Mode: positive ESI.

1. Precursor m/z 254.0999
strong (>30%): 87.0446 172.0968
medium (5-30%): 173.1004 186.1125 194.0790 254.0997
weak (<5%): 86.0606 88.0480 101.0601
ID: Tentatively 2-[acetyl(2-acetyloxyethyl)amino]ethyl acetate, CC(=O)OCCN(CCOC(C)=O)C(C)=O (C10H17NO5, [M+Na]+). Likely class: Carboxylic acids and derivatives. Elutes at 7.2 min.
Candidates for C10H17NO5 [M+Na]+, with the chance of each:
  2-[acetyl(2-acetyloxyethyl)amino]ethyl acetate, CC(=O)OCCN(CCOC(C)=O)C(C)=O, p=65%
  not listed, p=35%
Peaks:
  254.0997: C10H17NNaO5+ precursor
  194.0790: C8H13NNaO3+ (C2H4O2 lost)
  186.1125: C9H16NO3+ (CHNaO2 lost)
  172.0968: C8H14NO3+ (C2H3NaO2 lost)
  87.0446: C4H7O2+

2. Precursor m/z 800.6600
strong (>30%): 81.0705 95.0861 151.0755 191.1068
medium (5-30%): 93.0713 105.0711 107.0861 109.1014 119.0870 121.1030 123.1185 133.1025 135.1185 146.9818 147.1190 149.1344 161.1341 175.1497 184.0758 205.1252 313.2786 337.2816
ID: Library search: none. No confident formula. Small ions: 109.1014 C8H13+, 107.0861 C8H11+, 95.0861 C7H11+, 81.0705 C6H9+. Elutes at 7.3 min.

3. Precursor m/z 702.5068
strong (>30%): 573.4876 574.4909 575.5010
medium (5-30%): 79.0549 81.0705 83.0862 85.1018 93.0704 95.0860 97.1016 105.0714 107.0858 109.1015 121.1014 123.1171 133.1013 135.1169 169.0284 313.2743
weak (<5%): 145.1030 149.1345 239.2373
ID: Ion formula probably C38H73NO8P+. Elutes at 7.3 min.
Candidates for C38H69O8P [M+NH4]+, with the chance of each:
  CCC=CCC=CCC=CCCCCCCCC(=O)OC(COC(=O)CCCCCCCCCCCCCCC)COP(=O)(O)OC, p=13%
  not listed, p=87%
Peaks:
  573.4876: C37H65O4+
  313.2743: C19H37O3+
  239.2373: C16H31O+
  135.1169: C10H15+
  133.1013: C10H13+
  123.1171: C9H15+
  121.1014: C9H13+
  109.1015: C8H13+
  107.0858: C8H11+
  97.1016: C7H13+
  95.0860: C7H11+
  93.0704: C7H9+
  85.1018: C6H13+
  83.0862: C6H11+
  81.0705: C6H9+
  79.0549: C6H7+

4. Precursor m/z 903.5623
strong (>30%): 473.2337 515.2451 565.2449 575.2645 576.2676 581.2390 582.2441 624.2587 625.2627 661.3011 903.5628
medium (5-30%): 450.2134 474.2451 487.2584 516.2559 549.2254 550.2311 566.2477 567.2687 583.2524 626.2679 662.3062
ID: Ion C55H75N4O7+, likely [M+H]+ of C55H74N4O7; structure open. Likely class: Tetrapyrroles and derivatives. This scan alone may not settle the call. Elutes at 7.3 min.
Candidates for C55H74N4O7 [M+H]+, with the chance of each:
  C=Cc1c(C)c2cc3nc(c4c5nc(cc6[nH]c(cc1[nH]2)c(C)c6CC)C(C)=C5C(=O)OC4(O)C(=O)OC)C(CCC(=O)OCC=C(C)CCCC(C)CCCC(C)CCCC(C)C)C3C, p=15%
  C=Cc1c(C)c2cc3nc(c4c5nc(cc6[nH]c(cc1[nH]2)c(C)c6CC)C(C)=C5C1(O)OOC41C(=O)OC)C(CCC(=O)OCC=C(C)CCCC(C)CCCC(C)CCCC(C)C)C3C, p=3%
  not listed, p=82%
Peaks:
  903.5628: C55H75N4O7+ precursor
  661.3011: C39H41N4O6+
  624.2587: C35H36N4O7+•
  581.2390: C33H33N4O6+
  565.2449: C33H33N4O5+
  549.2254: C33H31N3O5+•
  516.2559: C35H34NO3+
  474.2451: C33H32NO2+
  450.2134: C21H30N4O7+•

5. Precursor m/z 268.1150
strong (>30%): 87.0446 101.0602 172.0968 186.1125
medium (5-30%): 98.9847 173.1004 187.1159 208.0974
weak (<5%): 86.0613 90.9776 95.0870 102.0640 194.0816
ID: Ion C11H19NNaO5+, likely [M+Na]+ of C11H19NO5; structure open. Likely class: Carboxylic acids and derivatives. Another ion of the same compound would help confirm this. Elutes at 7.3 min.
Peaks:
  208.0974: C11H14NO3+ (H5NaO2 lost)
  194.0816: C10H12NO3+ (CH7NaO2 lost)
  186.1125: C9H16NO3+ (C2H3NaO2 lost)
  172.0968: C8H14NO3+ (C3H5NaO2 lost)
  101.0602: C5H9O2+
  87.0446: C4H7O2+

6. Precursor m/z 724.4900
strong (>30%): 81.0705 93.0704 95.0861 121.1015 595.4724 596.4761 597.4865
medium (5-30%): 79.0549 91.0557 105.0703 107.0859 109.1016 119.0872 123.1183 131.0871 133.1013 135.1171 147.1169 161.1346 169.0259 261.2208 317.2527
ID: Ion formula probably C40H71NO8P+. Elutes at 7.3 min.
Peaks:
  169.0259: C4H10O5P+
  147.1169: C11H15+
  135.1171: C10H15+
  133.1013: C10H13+
  121.1015: C9H13+
  109.1016: C8H13+
  107.0859: C8H11+
  105.0703: C8H9+
  95.0861: C7H11+
  93.0704: C7H9+
  81.0705: C6H9+
  79.0549: C6H7+

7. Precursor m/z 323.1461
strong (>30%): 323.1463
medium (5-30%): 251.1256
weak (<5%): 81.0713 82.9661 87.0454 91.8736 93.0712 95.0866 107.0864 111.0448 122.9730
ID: Ion formula probably C15H24NaO6+. This scan alone may not settle the call. Elutes at 7.3 min.
Candidates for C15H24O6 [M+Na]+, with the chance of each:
  2-[2-(2-prop-2-enoyloxypropoxy)propoxy]propyl prop-2-enoate, C=CC(=O)OCC(C)OCC(C)OCC(C)OC(=O)C=C, p=17%
  C=CC(=O)OC(C)COCC(C)OCC(C)OC(=O)C=C, p=4%
  not listed, p=79%
Peaks:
  323.1463: C15H24NaO6+ precursor
  251.1256: C12H20NaO4+ (C3H4O2 lost)
  111.0448: C6H7O2+
  107.0864: C8H11+
  95.0866: C7H11+

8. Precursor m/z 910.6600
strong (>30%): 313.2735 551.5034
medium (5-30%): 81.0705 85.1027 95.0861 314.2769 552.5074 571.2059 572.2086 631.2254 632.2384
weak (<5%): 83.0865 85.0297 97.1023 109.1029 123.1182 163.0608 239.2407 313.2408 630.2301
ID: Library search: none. No confident formula. Small ions: 95.0861 C7H11+, 81.0705 C6H9+. Elutes at 7.4 min.

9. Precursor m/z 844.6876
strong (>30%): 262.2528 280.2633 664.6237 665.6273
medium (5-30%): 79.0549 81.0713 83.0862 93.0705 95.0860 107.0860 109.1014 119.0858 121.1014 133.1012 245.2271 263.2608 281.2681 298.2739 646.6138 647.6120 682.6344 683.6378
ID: A weak lead: HexCer 42:1;O4, C48H93NO10, [M+H]+. Elutes at 7.4 min.
Peaks:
  683.6378: C46H83O3+
  682.6344: C42H84NO5+
  665.6273: C46H81O2+
  664.6237: C42H82NO4+
  647.6120: C46H79O+
  646.6138: C42H80NO3+
  298.2739: C18H36NO2+
  280.2633: C18H34NO+
  262.2528: C18H32N+
  245.2271: C18H29+
  133.1012: C10H13+
  121.1014: C9H13+
  119.0858: C9H11+
  109.1014: C8H13+
  107.0860: C8H11+
  95.0860: C7H11+
  93.0705: C7H9+
  83.0862: C6H11+
  79.0549: C6H7+

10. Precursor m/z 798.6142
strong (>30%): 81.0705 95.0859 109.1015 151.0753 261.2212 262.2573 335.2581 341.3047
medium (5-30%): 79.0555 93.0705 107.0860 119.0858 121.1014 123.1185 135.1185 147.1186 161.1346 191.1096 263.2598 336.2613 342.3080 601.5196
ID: Ion formula probably C44H85N3O7P+. Another ion of the same compound would help confirm this. Elutes at 7.4 min.
Peaks:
  335.2581: C21H35O3+
  261.2212: C18H29O+
  151.0753: C9H11O2+
  121.1014: C9H13+
  119.0858: C9H11+
  109.1015: C8H13+
  107.0860: C8H11+
  95.0859: C7H11+
  93.0705: C7H9+
  81.0705: C6H9+

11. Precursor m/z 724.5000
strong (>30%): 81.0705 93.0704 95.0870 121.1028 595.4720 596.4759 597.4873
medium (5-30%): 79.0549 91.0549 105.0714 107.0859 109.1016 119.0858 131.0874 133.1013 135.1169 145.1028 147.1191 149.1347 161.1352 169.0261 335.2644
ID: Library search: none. No confident formula. Small ions: 135.1169 C10H15+, 133.1013 C10H13+, 119.0858 C9H11+, 109.1016 C8H13+, 107.0859 C8H11+, 93.0704 C7H9+, 91.0549 C7H7+, 81.0705 C6H9+, 79.0549 C6H7+. Elutes at 7.5 min.

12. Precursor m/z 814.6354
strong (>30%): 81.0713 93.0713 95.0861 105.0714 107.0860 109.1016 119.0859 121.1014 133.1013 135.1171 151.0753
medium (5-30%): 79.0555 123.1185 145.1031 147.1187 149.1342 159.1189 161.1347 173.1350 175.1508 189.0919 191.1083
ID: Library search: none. No confident formula. Small ions: 135.1171 C10H15+, 133.1013 C10H13+, 121.1014 C9H13+, 119.0859 C9H11+, 109.1016 C8H13+, 107.0860 C8H11+, 95.0861 C7H11+. Elutes at 7.5 min.

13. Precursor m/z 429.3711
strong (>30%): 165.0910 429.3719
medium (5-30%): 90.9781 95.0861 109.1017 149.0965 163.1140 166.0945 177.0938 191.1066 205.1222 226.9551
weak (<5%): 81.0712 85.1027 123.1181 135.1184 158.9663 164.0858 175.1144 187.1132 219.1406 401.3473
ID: Ion formula probably C29H49O2+. Likely class: Prenol lipids. This scan alone may not settle the call. Elutes at 7.5 min.
Candidates, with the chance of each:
  Cc1c(C)c2c(c(C)c1O)CCC(C)(C=CCC(C)CCCC(C)CCCC(C)C)O2 as [M+H]+, p=10%
  Cc1c(C)c2c(c(C)c1O)CCC(C)(CCCC(C)CCCC(C)CCCC(C)(C)O)O2 as [M+H-H2O]+, p=5%
  13-hydroxy-alpha-tocopherol, Cc1c(C)c2c(c(C)c1O)CCC(C)(CCCC(C)CCCC(C)CCCC(C)CO)O2 as [M+H-H2O]+, p=3%
  not listed, p=82%
Peaks:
  429.3719: C29H49O2+ precursor
  205.1222: C13H17O2+
  191.1066: C12H15O2+
  165.0910: C10H13O2+
  149.0965: C10H13O+
  109.1017: C8H13+
  95.0861: C7H11+

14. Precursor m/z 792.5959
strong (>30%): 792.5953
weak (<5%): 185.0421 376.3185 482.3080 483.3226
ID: Ion formula probably C44H83NNaO9+. This scan alone may not settle the call. Elutes at 7.5 min.
Peaks:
  792.5953: C44H83NNaO9+ precursor
  483.3226: C26H45NO7+•
  482.3080: C24H45NNaO7+
  376.3185: C22H43NNaO2+
  185.0421: C6H10NaO5+

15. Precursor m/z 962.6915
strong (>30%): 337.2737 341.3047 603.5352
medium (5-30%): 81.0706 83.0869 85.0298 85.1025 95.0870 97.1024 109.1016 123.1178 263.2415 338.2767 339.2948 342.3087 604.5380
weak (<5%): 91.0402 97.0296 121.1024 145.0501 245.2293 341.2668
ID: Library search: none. No confident formula. Small ions: 123.1178 C9H15+, 109.1016 C8H13+, 81.0706 C6H9+. Elutes at 7.5 min.

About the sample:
Organism: Zea mays
Acquired on: Q-Exactive
Sample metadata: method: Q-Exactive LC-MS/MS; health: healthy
Project: 3D-Maize I
Tags: Maize, Metabolomics, LC-MS/MS
